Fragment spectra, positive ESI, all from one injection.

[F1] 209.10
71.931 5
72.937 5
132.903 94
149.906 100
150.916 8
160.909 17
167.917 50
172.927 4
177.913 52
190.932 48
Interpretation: Reads as inorganic or metal-containing ion. Retention 6.2 min.

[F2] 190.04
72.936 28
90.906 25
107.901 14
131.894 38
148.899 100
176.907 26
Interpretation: Reads as inorganic or metal-containing ion. Retention 6.1 min.

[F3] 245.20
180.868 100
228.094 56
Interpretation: Reads as inorganic or metal-containing ion. A better scan would help confirm this. Retention 6.1 min.

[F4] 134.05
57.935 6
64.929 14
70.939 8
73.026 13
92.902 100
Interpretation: Reads as inorganic or metal-containing ion. Retention 6.1 min.

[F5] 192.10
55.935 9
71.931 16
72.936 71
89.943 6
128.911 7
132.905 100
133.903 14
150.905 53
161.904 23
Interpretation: Reads as inorganic or metal-containing ion. Retention 6.1 min.

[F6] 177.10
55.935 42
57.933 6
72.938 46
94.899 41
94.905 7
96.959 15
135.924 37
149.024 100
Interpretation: Reads as inorganic or metal-containing ion. A better scan would help confirm this. Retention 6.2 min.

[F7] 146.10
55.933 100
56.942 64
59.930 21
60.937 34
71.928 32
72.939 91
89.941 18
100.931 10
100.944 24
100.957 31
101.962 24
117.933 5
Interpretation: Reads as inorganic or metal-containing ion. Retention 6.2 min.

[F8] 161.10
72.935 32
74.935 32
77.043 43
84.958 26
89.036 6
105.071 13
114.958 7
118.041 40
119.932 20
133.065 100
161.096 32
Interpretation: Reads as inorganic or metal-containing ion. A better scan would help confirm this. Retention 6.2 min.

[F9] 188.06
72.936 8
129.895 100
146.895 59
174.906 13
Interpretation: Reads as inorganic or metal-containing ion. Retention 6.2 min.

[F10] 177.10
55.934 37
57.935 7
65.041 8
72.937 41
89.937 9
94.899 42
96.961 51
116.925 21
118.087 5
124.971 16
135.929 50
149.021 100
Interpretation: Reads as inorganic or metal-containing ion. A better scan would help confirm this. Retention 6.2 min.

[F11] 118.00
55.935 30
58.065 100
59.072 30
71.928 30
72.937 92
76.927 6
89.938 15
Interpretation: Reads as inorganic or metal-containing ion. Retention 6.2 min.

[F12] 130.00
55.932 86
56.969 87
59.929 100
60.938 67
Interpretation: Reads as inorganic or metal-containing ion. A better scan would help confirm this. Retention 6.2 min.

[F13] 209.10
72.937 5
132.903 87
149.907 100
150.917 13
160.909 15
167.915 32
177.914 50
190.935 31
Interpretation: Reads as inorganic or metal-containing ion. Retention 6.1 min.

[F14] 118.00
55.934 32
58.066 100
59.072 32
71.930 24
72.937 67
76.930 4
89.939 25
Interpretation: Reads as inorganic or metal-containing ion. Retention 6.2 min.

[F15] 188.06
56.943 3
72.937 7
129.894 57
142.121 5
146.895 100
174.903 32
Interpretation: Reads as inorganic or metal-containing ion. Retention 6.1 min.

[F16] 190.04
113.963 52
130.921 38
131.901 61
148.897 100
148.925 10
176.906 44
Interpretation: Reads as inorganic or metal-containing ion. A better scan would help confirm this. Retention 6.2 min.

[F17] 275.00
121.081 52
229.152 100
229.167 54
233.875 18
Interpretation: Reads as inorganic or metal-containing ion. A better scan would help confirm this. Retention 6.2 min.

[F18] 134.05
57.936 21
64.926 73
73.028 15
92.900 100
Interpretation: Reads as inorganic or metal-containing ion. Retention 6.2 min.

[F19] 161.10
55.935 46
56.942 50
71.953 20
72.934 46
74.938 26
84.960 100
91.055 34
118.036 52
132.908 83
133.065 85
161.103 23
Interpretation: Reads as inorganic or metal-containing ion. A better scan would help confirm this. Retention 6.2 min.

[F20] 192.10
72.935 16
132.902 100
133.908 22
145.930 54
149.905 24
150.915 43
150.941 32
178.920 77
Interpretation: Reads as inorganic or metal-containing ion. Retention 6.2 min.

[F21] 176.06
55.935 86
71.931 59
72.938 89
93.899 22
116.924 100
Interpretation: Reads as inorganic or metal-containing ion. A better scan would help confirm this. Retention 6.2 min.

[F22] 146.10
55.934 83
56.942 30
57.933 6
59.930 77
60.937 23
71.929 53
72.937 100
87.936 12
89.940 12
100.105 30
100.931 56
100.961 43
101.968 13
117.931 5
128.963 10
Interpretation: Reads as inorganic or metal-containing ion. Retention 6.1 min.

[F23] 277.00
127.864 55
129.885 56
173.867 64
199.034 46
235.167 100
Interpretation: Reads as inorganic or metal-containing ion. A better scan would help confirm this. Retention 6.2 min.

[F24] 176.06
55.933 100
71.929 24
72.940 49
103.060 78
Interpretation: Reads as inorganic or metal-containing ion. A better scan would help confirm this. Retention 6.1 min.

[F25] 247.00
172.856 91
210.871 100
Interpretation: Reads as inorganic or metal-containing ion. A better scan would help confirm this. Retention 6.2 min.

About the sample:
Instrument: ABI Sciex 5600 TripleTOF
Run type: standard
Run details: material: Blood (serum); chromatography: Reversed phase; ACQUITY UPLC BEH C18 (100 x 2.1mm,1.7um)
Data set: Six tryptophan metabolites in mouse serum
